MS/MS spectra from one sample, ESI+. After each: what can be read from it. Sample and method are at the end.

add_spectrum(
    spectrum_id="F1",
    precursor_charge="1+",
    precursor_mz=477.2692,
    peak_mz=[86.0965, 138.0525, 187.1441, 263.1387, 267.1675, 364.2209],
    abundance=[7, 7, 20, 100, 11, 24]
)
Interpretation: Ion C24H37N4O6+, likely [M+H]+ of C24H36N4O6; structure open. (p = 0.89). Eluted at 165 s.
Peak formulas, by exact mass: 86.0965 C5H12N+ | 187.1441 C9H19N2O2+ | 263.1387 C14H19N2O3+ | 364.2209 C19H30N3O4+ (loss of C5H7NO2)
Ranked candidates for C24H36N4O6 [M+H]+: CCC(C)C(NC(=O)C(N)C(C)O)C(=O)N1CCCC1C(=O)NC(Cc1ccccc1)C(=O)O (in silico): 12% | CC(C)CC(NC(=O)C(N)C(C)O)C(=O)N1CCCC1C(=O)NC(Cc1ccccc1)C(=O)O (in silico): 7% | not listed: 81%

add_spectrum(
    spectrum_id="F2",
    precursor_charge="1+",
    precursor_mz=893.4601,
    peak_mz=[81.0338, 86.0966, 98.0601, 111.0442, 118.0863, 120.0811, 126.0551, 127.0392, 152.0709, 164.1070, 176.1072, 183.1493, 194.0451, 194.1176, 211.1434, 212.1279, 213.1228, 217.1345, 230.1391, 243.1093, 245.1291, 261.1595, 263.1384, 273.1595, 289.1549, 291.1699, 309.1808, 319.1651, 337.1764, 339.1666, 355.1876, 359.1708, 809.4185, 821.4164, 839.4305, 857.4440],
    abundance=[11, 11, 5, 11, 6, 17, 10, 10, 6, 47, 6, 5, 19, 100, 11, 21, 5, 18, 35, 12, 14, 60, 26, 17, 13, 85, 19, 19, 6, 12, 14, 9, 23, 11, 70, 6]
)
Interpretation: Losses from the precursor: 3 H2O to 839.4305. Fragments with one fitting formula: 152.0709 C8H10NO2+, 120.0811 C8H10N+, 118.0863 C5H12NO2+, 86.0966 C5H12N+, 81.0338 C5H5O+. Often a marker: 120.0811 (phenylalanine immonium); isomers are possible. Eluted at 165 s.

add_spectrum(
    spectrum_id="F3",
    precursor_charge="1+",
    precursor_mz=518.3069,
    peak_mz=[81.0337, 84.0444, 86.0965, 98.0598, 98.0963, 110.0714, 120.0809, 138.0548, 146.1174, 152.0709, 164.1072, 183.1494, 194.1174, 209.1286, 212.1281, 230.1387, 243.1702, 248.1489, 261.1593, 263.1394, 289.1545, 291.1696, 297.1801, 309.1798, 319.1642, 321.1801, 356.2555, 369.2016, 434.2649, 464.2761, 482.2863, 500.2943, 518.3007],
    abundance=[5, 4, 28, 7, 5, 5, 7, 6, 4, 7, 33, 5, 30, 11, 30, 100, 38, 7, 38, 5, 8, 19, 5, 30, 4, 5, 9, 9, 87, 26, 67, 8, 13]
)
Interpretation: Losses from the precursor: 2 H2O to 482.2863, 3 H2O to 464.2761. Fragments with one fitting formula: 152.0709 C8H10NO2+, 120.0809 C8H10N+, 86.0965 C5H12N+. Often a marker: 86.0965 (leucine or isoleucine immonium); isomers are possible. Ranked ion formulas (unconfirmed): C24H44N3O9+ 0.21. Eluted at 164 s.

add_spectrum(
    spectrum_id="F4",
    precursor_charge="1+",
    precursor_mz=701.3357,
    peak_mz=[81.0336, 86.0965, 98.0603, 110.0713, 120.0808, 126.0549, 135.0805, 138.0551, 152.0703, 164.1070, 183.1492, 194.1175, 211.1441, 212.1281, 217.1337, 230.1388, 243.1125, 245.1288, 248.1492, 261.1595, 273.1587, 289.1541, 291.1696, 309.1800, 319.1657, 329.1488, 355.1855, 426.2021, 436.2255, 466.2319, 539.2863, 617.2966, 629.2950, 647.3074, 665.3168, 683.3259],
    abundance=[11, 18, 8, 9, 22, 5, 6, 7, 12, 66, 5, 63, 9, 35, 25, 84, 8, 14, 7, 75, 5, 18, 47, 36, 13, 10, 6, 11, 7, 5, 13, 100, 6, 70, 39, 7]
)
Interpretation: Losses from the precursor: 2 H2O to 665.3168, 3 H2O to 647.3074, C6H10O5 to 539.2863. Fragments with one fitting formula: 120.0808 C8H10N+, 98.0603 C5H8NO+, 86.0965 C5H12N+. Often a marker: 120.0808 (phenylalanine immonium), 86.0965 (leucine or isoleucine immonium); isomers are possible. Eluted at 164 s.

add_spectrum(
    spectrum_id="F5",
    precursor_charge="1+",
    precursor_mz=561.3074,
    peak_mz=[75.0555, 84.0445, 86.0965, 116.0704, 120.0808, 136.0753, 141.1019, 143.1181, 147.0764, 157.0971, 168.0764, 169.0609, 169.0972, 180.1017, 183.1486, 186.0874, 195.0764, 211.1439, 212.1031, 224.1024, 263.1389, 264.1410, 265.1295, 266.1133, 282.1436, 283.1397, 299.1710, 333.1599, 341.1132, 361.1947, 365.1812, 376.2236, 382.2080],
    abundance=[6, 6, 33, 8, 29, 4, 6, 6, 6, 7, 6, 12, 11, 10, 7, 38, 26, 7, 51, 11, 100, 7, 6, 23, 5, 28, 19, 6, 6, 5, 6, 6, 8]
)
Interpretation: Ion C27H41N6O7+, likely [M+H]+ of C27H40N6O7; structure open. (p = 0.76). Eluted at 164 s.
Peak formulas, by exact mass: 75.0555 C2H7N2O+ | 84.0445 C4H6NO+ | 86.0965 C5H12N+ | 116.0704 C5H10NO2+ | 120.0808 C8H10N+ | 136.0753 C8H10NO+ | 141.1019 C7H13N2O+ | 143.1181 C7H15N2O+ | 147.0764 C5H11N2O3+ | 157.0971 C7H13N2O2+ | 168.0764 C7H10N3O2+ | 169.0609 C7H9N2O3+ | 169.0972 C8H13N2O2+ | 180.1017 C10H14NO2+ | 183.1486 C10H19N2O+ | 186.0874 C7H12N3O3+ | 195.0764 C9H11N2O3+ | 211.1439 C11H19N2O2+ | 212.1031 C9H14N3O3+ | 224.1024 C10H14N3O3+ | 263.1389 C14H19N2O3+ | 266.1133 C12H16N3O4+ | 283.1397 C12H19N4O4+ | 299.1710 C13H23N4O4+ | 341.1132 C18H17N2O5+ | 365.1812 C17H25N4O5+ (loss of C10H16N2O2) | 376.2236 C20H30N3O4+ (loss of C7H11N3O3) | 382.2080 C17H28N5O5+ (loss of C10H13NO2)

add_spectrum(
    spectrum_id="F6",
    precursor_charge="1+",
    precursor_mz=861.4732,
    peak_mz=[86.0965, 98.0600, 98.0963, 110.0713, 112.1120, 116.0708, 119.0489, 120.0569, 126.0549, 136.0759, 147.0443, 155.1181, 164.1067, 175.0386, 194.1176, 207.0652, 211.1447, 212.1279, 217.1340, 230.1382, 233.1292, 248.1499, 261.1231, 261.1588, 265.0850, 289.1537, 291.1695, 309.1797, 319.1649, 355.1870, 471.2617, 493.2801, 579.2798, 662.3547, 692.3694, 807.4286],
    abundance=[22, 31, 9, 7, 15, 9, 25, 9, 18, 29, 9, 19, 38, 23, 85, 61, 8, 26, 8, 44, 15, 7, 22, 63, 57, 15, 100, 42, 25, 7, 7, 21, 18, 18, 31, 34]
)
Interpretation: Ion formula probably C40H63N10O11+. What was isolated is the M+2 isotope of that ion. (p = 0.55). Eluted at 167 s.

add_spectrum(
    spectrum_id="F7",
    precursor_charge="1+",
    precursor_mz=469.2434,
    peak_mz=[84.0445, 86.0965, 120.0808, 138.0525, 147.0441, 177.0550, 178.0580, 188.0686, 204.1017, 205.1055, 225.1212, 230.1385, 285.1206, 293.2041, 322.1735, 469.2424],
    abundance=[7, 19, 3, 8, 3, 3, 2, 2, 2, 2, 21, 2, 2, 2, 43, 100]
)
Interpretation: Ion C23H34N4NaO5+, likely [M+Na]+ of C23H34N4O5; structure open. (p = 0.81). Eluted at 166 s.
Peak formulas, by exact mass: 84.0445 C4H6NO+ | 86.0965 C5H12N+ | 120.0808 C8H10N+ | 138.0525 C5H9NNaO2+ | 147.0441 C9H7O2+ | 177.0550 C10H9O3+ | 178.0580 C6H9N3NaO2+ | 188.0686 C9H11NNaO2+ | 204.1017 C12H14NO2+ | 205.1055 C8H14N4NaO+ | 225.1212 C9H18N2NaO3+ | 230.1385 C11H20NO4+ | 322.1735 C14H25N3NaO4+ (loss of C9H9NO) | 469.2424 C23H34N4NaO5+ precursor

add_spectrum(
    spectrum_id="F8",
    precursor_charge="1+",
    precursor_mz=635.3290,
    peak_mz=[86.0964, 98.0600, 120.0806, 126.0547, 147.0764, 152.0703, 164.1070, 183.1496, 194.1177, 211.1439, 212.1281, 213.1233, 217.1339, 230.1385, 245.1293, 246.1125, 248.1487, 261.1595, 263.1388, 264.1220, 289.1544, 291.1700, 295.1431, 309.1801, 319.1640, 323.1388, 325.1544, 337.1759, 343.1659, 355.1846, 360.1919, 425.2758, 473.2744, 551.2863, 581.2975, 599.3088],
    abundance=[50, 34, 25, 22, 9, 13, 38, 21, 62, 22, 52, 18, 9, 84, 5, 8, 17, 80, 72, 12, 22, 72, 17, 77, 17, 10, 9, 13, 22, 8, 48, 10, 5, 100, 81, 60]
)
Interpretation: Losses from the precursor: 2 H2O to 599.3088, 3 H2O to 581.2975. Fragments with one fitting formula: 147.0764 C5H11N2O3+, 120.0806 C8H10N+, 86.0964 C5H12N+. Often a marker: 120.0806 (phenylalanine immonium), 86.0964 (leucine or isoleucine immonium); isomers are possible. Ranked ion formulas (unconfirmed): C31H47N4O10+ 0.13. Eluted at 163 s.

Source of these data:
Source: Zea mays, Bacillus subtilis
Acquired on: Q-Exactive
Preparation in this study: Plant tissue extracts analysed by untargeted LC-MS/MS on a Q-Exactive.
Material: seed
Time: time point T2
Title: Corn Time Laps II
Accession: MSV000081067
